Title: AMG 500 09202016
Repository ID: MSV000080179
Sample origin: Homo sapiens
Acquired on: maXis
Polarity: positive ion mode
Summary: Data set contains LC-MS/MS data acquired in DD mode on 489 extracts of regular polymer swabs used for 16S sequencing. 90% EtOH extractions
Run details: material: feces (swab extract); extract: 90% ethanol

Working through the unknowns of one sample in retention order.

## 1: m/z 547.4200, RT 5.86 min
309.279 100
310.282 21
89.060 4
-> Ion formula C30H59O8+; adduct and structure open.

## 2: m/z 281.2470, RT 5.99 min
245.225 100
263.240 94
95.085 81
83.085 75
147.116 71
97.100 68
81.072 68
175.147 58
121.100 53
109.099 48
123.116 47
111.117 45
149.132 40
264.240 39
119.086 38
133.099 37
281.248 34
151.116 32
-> Ion formula C18H33O2+; adduct and structure open.

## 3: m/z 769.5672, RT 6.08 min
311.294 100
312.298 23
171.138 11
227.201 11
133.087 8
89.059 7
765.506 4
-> Ion C40H81O13+, likely [M+H]+ of C40H80O13; structure open. This scan alone may not settle the call.
Peak assignments: m/z 89.059 C4H9O2+ | m/z 171.138 C10H19O2+ | m/z 227.201 C14H27O2+ | m/z 311.294 C20H39O2+
Candidates for C40H80O13 [M+H]+, with the chance of each: CCCCCCCCCCCCCCCCCC(=O)OCCOCCOCCOCCOCCOCCOCCOCCOCCOCCOCCO 35% | not listed 65%

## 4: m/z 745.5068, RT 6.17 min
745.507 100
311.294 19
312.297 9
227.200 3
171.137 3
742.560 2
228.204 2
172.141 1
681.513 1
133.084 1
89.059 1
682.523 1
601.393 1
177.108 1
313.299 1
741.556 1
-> Tentative composition C38H74NaO12+. Another ion of the same compound would help confirm this.
Peak assignments: m/z 89.059 C4H9O2+ | m/z 133.084 C6H13O3+ | m/z 171.137 C10H19O2+ | m/z 227.200 C14H27O2+ | m/z 311.294 C20H39O2+ | m/z 681.513 C36H73O11+ | m/z 745.507 C38H74NaO12+ precursor

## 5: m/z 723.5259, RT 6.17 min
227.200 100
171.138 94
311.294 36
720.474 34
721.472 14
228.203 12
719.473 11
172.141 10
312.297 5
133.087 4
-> [M+H]+ of C38H74O12; a weak lead is CCCCCCCCCCCC(=O)OCCOCCOCCOCCOCCOCCOCCOCCOCCOC(=O)CCCCCCC or something close to it.
Peak assignments: m/z 171.138 C10H19O2+ | m/z 227.200 C14H27O2+ | m/z 311.294 C20H39O2+
Candidates for C38H74O12 [M+H]+, with the chance of each: CCCCCCCCCCCC(=O)OCCOCCOCCOCCOCCOCCOCCOCCOCCOC(=O)CCCCCCC 67% | not listed 33%

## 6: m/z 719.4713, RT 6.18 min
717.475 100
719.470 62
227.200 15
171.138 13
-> Tentative composition C36H70NaO12+. The selected precursor is its M+2 isotope peak.

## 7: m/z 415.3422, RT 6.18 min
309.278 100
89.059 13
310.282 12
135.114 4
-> [M+H]+ of C24H46O5; a weak lead is 2-[2-(2-hydroxyethoxy)ethoxy]ethyl (Z)-octadec-9-enoate, CCCCCCCCC=CCCCCCCCC(=O)OCCOCCOCCO or something close to it. Class: Fatty Acyls. This scan alone may not settle the call.
Peak assignments: m/z 309.278 C20H37O2+
Candidates for C24H46O5 [M+H]+, with the chance of each: 2-[2-(2-hydroxyethoxy)ethoxy]ethyl (Z)-octadec-9-enoate, CCCCCCCCC=CCCCCCCCC(=O)OCCOCCOCCO 51% | not listed 49%

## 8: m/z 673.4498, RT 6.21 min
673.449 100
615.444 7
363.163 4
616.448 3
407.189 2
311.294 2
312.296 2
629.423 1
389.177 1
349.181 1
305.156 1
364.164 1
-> [M+Na]+ of C34H66O11; a weak lead is CCCCCCCCCCCCCCCCCC(=O)OCCOCCOCCOCCOCCOCCOCCOCC(=O)O or something close to it. Class: Carboxylic acids and derivatives.
Peak assignments: m/z 305.156 C12H26NaO7+ | m/z 311.294 C20H39O2+ | m/z 349.181 C14H30NaO8+ | m/z 363.163 C16H27O9+ | m/z 389.177 C16H30NaO9+ | m/z 407.189 C18H31O10+ | m/z 673.449 C34H66NaO11+ precursor
Candidates for C34H66O11 [M+Na]+, with the chance of each: CCCCCCCCCCCCCCCCCC(=O)OCCOCCOCCOCCOCCOCCOCCOCC(=O)O 60% | not listed 40%

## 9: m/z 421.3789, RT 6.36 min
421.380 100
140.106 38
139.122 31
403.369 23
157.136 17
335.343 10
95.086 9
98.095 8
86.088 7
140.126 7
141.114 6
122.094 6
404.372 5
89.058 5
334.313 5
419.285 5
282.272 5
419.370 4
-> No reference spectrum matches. No confident formula. Fragments with one fitting formula: 139.122 C8H15N2+, 95.086 C7H11+.

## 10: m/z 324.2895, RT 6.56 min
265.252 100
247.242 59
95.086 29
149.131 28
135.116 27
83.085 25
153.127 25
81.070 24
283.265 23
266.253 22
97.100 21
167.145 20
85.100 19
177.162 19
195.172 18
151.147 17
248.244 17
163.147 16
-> Tentative composition C20H38NO2+.
Peak assignments: m/z 81.070 C6H9+ | m/z 83.085 C6H11+ | m/z 85.100 C6H13+ | m/z 95.086 C7H11+ | m/z 97.100 C7H13+ | m/z 135.116 C10H15+ | m/z 151.147 C11H19+ | m/z 153.127 C10H17O+ | m/z 163.147 C12H19+ | m/z 177.162 C13H21+ | m/z 247.242 C18H31+ | m/z 265.252 C18H33O+

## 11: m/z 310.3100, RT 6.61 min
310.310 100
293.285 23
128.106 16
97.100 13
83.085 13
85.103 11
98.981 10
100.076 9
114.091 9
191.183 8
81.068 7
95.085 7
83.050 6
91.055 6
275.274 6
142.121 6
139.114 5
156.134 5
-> Ion formula C20H40NO+; adduct and structure open.

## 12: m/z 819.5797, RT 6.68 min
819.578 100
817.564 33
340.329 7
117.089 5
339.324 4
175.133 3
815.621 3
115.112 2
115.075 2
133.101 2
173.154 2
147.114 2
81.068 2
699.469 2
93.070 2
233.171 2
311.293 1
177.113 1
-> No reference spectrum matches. No confident formula. Fragments with one fitting formula: 133.101 C10H13+, 115.075 C6H11O2+.

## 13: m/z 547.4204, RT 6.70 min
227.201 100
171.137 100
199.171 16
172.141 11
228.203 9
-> [M+H]+ of C30H58O8; a weak lead is CCCCCCCCCCCC(=O)OCCOCCOCCOCCOCCOC(=O)CCCCCCC or something close to it. Class: Glycerolipids.
Peak assignments: m/z 171.137 C10H19O2+ | m/z 227.201 C14H27O2+
Candidates for C30H58O8 [M+H]+, with the chance of each: CCCCCCCCCCCC(=O)OCCOCCOCCOCCOCCOC(=O)CCCCCCC 70% | CCCCCCCCCCCC(=O)OCCOCCOCCOCCOCCOC(=O)C(CC)CCCC 8% | not listed 22%

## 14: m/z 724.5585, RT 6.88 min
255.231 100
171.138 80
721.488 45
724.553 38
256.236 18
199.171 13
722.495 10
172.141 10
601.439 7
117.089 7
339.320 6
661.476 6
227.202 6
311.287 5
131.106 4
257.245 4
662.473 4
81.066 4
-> Ion C38H78NO11+, likely [M+NH4]+ of C38H74O11; structure open. This scan alone may not settle the call.
Peak assignments: m/z 131.106 C7H15O2+ | m/z 171.138 C10H19O2+ | m/z 255.231 C16H31O2+ | m/z 724.553 C38H78NO11+ precursor
Candidates for C38H74O11 [M+NH4]+, with the chance of each: CCCCCCCCCCCC(=O)OCCOCCOCCOCCOCCOCCOCCOCCOC(=O)CCCCCCCCC 39% | CCCCCCCCCCCCCC(=O)OCCOCCOCCOCCOCCOCCOCCOCCOC(=O)CCCCCCC (in silico) 5% | not listed 56%

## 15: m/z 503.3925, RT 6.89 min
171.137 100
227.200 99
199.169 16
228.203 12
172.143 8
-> [M+H]+ of C28H54O7; a weak lead is CCCCCCCCCCCC(=O)OCCOCCOCCOCCOC(=O)CCCCCCC or something close to it.
Peak assignments: m/z 171.137 C10H19O2+ | m/z 199.169 C12H23O2+ | m/z 227.200 C14H27O2+
Candidates for C28H54O7 [M+H]+, with the chance of each: CCCCCCCCCCCC(=O)OCCOCCOCCOCCOC(=O)CCCCCCC 67% | not listed 33%

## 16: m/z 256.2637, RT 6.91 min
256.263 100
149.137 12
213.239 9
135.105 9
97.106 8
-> Tentative composition C16H34NO+.

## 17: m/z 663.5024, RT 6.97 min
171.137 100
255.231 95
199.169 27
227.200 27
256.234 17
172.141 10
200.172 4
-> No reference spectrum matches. Candidate ion formulas, none certain: C36H71O10+, score 0.72. If right, neutral C36H70O10, [M+H]+. Assuming C36H71O10+: peaks explained: 255.231 C16H31O2+, 227.200 C14H27O2+, 199.169 C12H23O2+, 171.137 C10H19O2+.

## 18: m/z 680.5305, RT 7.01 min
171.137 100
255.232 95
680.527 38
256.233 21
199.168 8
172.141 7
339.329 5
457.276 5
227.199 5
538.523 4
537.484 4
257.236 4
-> Ion formula C36H74NO10+; adduct and structure open. This scan alone may not settle the call.

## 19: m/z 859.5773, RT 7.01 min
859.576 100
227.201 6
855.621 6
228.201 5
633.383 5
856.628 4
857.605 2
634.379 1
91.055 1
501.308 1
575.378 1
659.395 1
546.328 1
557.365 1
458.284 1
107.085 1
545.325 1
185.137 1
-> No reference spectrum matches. No confident formula. Fragments with one fitting formula: 107.085 C8H11+.

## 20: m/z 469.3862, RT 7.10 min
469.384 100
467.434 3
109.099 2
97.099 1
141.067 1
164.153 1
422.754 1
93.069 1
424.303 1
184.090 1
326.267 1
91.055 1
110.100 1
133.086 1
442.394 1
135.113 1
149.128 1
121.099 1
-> Ion formula C26H54NaO5+; adduct and structure open. Another ion of the same compound would help confirm this.

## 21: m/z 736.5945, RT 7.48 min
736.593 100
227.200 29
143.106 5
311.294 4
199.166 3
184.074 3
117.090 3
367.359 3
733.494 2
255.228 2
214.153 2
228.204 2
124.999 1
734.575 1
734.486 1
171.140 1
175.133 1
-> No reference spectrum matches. No confident formula. Fragments with one fitting formula: 143.106 C8H15O2+, 117.090 C6H13O2+.

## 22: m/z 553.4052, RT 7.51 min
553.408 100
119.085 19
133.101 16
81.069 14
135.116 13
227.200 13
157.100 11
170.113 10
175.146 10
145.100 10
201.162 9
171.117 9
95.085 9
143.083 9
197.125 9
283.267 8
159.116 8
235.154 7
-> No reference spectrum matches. No confident formula. Fragments with one fitting formula: 159.116 C12H15+, 135.116 C10H15+, 133.101 C10H13+, 119.085 C9H11+, 95.085 C7H11+, 81.069 C6H9+.

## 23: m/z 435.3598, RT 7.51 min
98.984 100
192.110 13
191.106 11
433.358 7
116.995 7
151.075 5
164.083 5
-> Tentatively Tris(2-ethylhexyl)phosphate, CCCCC(CC)COP(=O)(OCC(CC)CCCC)OCC(CC)CCCC (C24H51O4P, [M+H]+). Class: Organic phosphoric acids and derivatives.
Peak assignments: m/z 98.984 H4O4P+
Candidates for C24H51O4P [M+H]+, with the chance of each: Tris(2-ethylhexyl)phosphate, CCCCC(CC)COP(=O)(OCC(CC)CCCC)OCC(CC)CCCC 58% | bis(2-ethylhexyl) octyl phosphate, CCCCCCCCOP(=O)(OCC(CC)CCCC)OCC(CC)CCCC 4% | not listed 38%

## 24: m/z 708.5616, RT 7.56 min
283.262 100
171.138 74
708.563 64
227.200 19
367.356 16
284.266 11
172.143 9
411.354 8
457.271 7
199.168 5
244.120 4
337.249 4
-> [M+NH4]+ of C38H74O10; a weak lead is CCCCCCCCCCCC(=O)OCCOCCOCCOCCOCCOCCOCCOC(=O)CCCCCCCCCCC or something close to it. This scan alone may not settle the call.
Peak assignments: m/z 171.138 C10H19O2+ | m/z 199.168 C12H23O2+ | m/z 227.200 C14H27O2+ | m/z 283.262 C18H35O2+ | m/z 367.356 C24H47O2+ | m/z 708.563 C38H78NO10+ precursor
Candidates for C38H74O10 [M+NH4]+, with the chance of each: CCCCCCCCCCCC(=O)OCCOCCOCCOCCOCCOCCOCCOC(=O)CCCCCCCCCCC 63% | not listed 37%

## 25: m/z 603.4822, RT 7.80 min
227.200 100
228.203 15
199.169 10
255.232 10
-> Tentative composition C34H67O8+. Another ion of the same compound would help confirm this.
Peak assignments: m/z 199.169 C12H23O2+ | m/z 227.200 C14H27O2+ | m/z 255.232 C16H31O2+
